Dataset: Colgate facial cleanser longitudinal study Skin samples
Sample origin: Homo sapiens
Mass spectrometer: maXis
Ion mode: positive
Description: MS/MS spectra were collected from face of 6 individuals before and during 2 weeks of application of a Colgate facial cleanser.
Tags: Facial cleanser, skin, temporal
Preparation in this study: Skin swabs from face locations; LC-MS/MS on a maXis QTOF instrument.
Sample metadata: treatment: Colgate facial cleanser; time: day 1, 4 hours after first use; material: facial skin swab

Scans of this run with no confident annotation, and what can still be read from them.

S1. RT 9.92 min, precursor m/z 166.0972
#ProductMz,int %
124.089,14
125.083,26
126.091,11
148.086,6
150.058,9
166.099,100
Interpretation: Mass differences fit H2O to 148.086. Candidate ion formulas, none certain: C8H12N3O+ (score 0.85, explains 83%). If right, neutral C8H11N3O, [M+H]+. Assuming C8H12N3O+: main product ions: 148.086 C8H10N3+, 126.091 C7H12NO+. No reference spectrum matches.

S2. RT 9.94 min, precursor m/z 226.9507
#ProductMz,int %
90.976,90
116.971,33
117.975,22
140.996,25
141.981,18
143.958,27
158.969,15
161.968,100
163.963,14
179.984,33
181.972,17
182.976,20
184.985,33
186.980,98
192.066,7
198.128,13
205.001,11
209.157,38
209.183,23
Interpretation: Likely inorganic or metal-containing ion. This scan alone may not settle the call.

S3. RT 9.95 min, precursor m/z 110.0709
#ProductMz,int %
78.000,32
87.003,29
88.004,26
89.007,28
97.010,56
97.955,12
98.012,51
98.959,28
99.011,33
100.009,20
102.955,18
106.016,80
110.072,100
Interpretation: Tentative composition C5H8N3+. Some main peaks are unassigned, so the spectrum may be mixed.

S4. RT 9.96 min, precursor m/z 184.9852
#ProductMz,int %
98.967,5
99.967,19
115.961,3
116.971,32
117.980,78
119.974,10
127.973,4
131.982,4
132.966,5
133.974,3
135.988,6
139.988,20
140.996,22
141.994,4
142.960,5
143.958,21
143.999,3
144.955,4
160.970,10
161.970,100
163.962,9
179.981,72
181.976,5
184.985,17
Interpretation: Likely inorganic or metal-containing ion.

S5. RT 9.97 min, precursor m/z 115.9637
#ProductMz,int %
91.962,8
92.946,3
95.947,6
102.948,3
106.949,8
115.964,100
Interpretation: Likely inorganic or metal-containing ion. This scan alone may not settle the call.

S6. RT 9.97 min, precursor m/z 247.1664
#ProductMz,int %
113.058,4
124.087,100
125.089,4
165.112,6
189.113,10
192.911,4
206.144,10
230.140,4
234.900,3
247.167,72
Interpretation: Tentative composition C12H19N6+.
Peak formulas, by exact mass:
  124.087: C6H10N3+
  165.112: C8H13N4+ loss of C4H6N2
  189.113: C10H13N4+ loss of C2H6N2
  247.167: C12H19N6+ precursor

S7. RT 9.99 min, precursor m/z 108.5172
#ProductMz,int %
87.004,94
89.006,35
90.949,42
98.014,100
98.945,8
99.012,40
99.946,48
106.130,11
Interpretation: Likely inorganic or metal-containing ion. This scan alone may not settle the call.

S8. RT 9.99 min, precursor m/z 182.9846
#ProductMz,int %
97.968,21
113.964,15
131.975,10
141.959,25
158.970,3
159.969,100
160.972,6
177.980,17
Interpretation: Likely inorganic or metal-containing ion.

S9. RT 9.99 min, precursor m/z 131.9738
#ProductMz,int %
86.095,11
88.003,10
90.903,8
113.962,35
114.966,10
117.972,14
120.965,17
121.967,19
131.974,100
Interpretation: Likely inorganic or metal-containing ion.

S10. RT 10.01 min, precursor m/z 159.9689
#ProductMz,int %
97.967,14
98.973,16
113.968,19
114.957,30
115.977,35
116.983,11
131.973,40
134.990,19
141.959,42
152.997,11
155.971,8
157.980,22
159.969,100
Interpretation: Tentative composition C4H2NO4S+. This scan alone may not settle the call.

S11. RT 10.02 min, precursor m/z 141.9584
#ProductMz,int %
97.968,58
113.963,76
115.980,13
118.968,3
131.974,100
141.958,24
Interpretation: Likely inorganic or metal-containing ion.
